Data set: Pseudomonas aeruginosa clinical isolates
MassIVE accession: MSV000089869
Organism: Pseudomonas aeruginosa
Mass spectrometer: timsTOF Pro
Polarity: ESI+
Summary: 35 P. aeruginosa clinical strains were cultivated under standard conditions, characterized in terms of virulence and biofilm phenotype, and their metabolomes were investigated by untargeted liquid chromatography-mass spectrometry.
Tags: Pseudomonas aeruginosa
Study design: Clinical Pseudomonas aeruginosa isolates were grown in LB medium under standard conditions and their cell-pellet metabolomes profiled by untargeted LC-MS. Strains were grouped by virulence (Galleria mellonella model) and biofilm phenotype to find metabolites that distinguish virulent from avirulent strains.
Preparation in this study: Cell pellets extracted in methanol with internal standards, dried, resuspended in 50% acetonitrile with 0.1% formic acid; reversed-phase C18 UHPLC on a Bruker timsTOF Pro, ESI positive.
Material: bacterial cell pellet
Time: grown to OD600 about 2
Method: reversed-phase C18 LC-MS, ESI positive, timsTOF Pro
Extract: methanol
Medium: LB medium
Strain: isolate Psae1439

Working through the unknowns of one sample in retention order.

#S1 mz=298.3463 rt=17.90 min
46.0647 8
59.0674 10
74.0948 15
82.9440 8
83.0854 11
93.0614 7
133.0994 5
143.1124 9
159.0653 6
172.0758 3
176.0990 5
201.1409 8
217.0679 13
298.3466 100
The ion is C20H44N+. This scan alone may not settle the call.

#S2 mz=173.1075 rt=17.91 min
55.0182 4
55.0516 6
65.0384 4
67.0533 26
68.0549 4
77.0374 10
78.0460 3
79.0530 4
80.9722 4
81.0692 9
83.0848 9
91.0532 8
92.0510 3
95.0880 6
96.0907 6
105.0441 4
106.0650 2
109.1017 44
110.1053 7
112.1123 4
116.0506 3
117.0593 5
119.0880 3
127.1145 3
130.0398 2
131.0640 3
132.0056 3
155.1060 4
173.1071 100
Tentative composition C11H13N2+. This scan alone may not settle the call.

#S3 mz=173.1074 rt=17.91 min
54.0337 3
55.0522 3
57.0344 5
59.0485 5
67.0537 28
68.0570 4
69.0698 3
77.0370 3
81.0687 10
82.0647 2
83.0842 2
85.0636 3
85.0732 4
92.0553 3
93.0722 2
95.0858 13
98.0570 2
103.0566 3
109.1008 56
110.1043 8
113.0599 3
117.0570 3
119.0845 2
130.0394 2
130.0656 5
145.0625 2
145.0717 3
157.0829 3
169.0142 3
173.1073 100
The ion is C11H13N2+. This scan alone may not settle the call.

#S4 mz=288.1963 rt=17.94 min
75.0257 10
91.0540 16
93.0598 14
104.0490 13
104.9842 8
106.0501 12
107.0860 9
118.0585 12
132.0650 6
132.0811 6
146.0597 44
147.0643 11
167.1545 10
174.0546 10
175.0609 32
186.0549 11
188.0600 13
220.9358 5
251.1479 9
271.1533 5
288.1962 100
Tentative composition C18H26NO2+.

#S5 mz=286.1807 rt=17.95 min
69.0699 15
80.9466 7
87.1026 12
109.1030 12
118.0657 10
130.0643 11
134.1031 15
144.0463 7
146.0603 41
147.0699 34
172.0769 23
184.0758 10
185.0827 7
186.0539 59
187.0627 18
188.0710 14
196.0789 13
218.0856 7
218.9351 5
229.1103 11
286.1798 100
Fragments with one fitting formula: 118.0657 C8H8N+, 69.0699 C5H9+. No formula scored well. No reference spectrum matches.

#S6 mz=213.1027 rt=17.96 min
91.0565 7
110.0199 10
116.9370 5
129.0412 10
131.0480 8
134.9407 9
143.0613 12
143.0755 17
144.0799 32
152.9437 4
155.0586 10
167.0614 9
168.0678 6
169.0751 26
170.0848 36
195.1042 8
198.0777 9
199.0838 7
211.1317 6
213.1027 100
Ion C13H13N2O+, likely [M+H]+ of C13H12N2O; structure open.

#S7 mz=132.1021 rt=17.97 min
56.0497 24 C3H6N+ loss of C3H8O2
69.0684 13
86.0962 100 C5H12N+ loss of CH2O2
87.0982 16
[M+H]+ of C6H13NO2; a weak lead is Isoleucine, CCC(C)C(N)C(=O)O or something close to it. Likely class: Carboxylic acids and derivatives. Estimated probability 0.55.
Possible structures for C6H13NO2 [M+H]+ (probability): Isoleucine, CCC(C)C(N)C(=O)O 0.55 | not listed 0.45

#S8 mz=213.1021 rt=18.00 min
90.9510 4
93.0568 11 C6H7N+•
115.0534 14 C9H7+ loss of C4H6N2O
132.0379 10
141.0581 8
142.0632 10
144.0691 6
144.0806 22 C10H10N+ loss of C3H3NO
154.0647 8 C11H8N+ loss of C2H5NO
155.0583 11
169.0773 91
170.0846 28 C11H10N2+•
171.0884 8
173.1077 11
198.0791 46 C12H10N2O+•
213.1030 100 precursor
[M+H]+ of C13H12N2O, probably Harmine, COc1ccc2c(c1)[nH]c1c(C)nccc12. Likely class: Harmala alkaloids. Estimated probability 0.85.
Possible structures for C13H12N2O [M+H]+ (probability): Harmine, COc1ccc2c(c1)[nH]c1c(C)nccc12 0.85 | not listed 0.15

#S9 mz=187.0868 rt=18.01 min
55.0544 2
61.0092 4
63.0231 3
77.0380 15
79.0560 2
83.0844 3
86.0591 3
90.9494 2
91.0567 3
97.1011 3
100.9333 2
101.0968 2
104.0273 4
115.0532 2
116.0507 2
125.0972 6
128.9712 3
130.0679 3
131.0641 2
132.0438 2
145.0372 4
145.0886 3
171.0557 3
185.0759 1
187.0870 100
Ion C11H11N2O+, likely [M+H]+ of C11H10N2O; structure open.

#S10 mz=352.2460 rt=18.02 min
80.9478 5
81.0180 100 CH5O4+
90.9745 6
94.0270 16 C3H5NNaO+
122.0577 7 C5H9NNaO+
136.0731 10 C6H11NNaO+
150.0909 10 C9H12NO+
165.1141 13 C10H15NO+•
194.1156 61 C9H17NNaO2+ loss of C9H18O2
195.1206 6
Ion C18H35NNaO4+, likely [M+Na]+ of C18H35NO4; structure open. Estimated probability 0.75.
Possible structures for C18H35NO4 [M+Na]+ (probability): CCCCCCCCC1OOC(CCCCCCCC(N)=O)O1 (in silico) 0.19 | not listed 0.81

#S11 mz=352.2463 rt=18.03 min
61.0097 6
80.9470 9
81.0179 100 CH5O4+
90.9761 8
94.0267 22 C3H5NNaO+
108.0426 4 C4H7NNaO+
122.0573 6 C5H9NNaO+
136.0736 11 C6H11NNaO+
150.0893 19 C7H13NNaO+
165.1121 25 C7H17O4+ loss of C11H18NNa
194.1147 55 C9H17NNaO2+ loss of C9H18O2
210.1092 7 C9H17NNaO3+ loss of C9H18O
Ion C18H35NNaO4+, likely [M+Na]+ of C18H35NO4; structure open. Estimated probability 0.75.
Possible structures for C18H35NO4 [M+Na]+ (probability): CCCCCCCCC1OOC(CCCCCCCC(N)=O)O1 (in silico) 0.19 | not listed 0.81

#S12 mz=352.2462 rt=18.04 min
61.0094 6
81.0180 100 CH5O4+
90.9761 5
94.0266 18 C3H5NNaO+
95.0344 8 C2H7O4+
108.0429 14 C4H7NNaO+
113.0794 6
122.0590 6
136.0725 4 C6H11NNaO+
150.0901 15
165.1122 11 C7H17O4+ loss of C11H18NNa
194.1155 44 C9H17NNaO2+ loss of C9H18O2
195.1185 5
210.1134 4
Ion C18H35NNaO4+, likely [M+Na]+ of C18H35NO4; structure open. Estimated probability 0.75.
Possible structures for C18H35NO4 [M+Na]+ (probability): CCCCCCCCC1OOC(CCCCCCCC(N)=O)O1 (in silico) 0.19 | not listed 0.81

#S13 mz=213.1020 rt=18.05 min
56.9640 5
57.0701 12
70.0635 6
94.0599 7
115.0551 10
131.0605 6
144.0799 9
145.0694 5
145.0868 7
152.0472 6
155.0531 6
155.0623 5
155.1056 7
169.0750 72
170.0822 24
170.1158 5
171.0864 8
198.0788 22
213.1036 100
The ion is C13H13N2O+. This scan alone may not settle the call.

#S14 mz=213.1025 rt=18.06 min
81.0696 6 C6H9+ loss of C7H4N2O
115.0507 6
118.0667 4
129.0636 6
140.0421 7
145.0863 6
154.9418 5
169.0764 60 C11H9N2+ loss of C2H4O
170.0837 28 C11H10N2+•
171.0881 3
179.0659 4
185.0723 8
198.0780 29 C12H10N2O+•
201.0802 3
213.1023 100 precursor
Ion C13H13N2O+, likely [M+H]+ of C13H12N2O; structure open. This scan alone may not settle the call. Estimated probability 0.89.
Possible structures for C13H12N2O [M+H]+ (probability): Harmine, COc1ccc2c(c1)[nH]c1c(C)nccc12 0.39 | 6-Methoxyharman, COc1ccc2[nH]c3c(C)nccc3c2c1 0.14 | not listed 0.47

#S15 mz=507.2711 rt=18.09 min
71.0493 3 C4H7O+
91.0535 3 C7H7+
135.0766 2
175.0903 2
180.1043 1
194.1163 2
195.0028 26 C3H9NaO6P+
196.0070 3
211.1266 3
222.9720 3
239.2392 2
240.9860 2
256.2006 1
291.1172 1
313.2767 8
450.1755 1
451.2022 2
507.2718 100 precursor
A weak lead: LPG 16:0, C22H45O9P, [M+Na]+. This scan alone may not settle the call. Estimated probability 0.54.
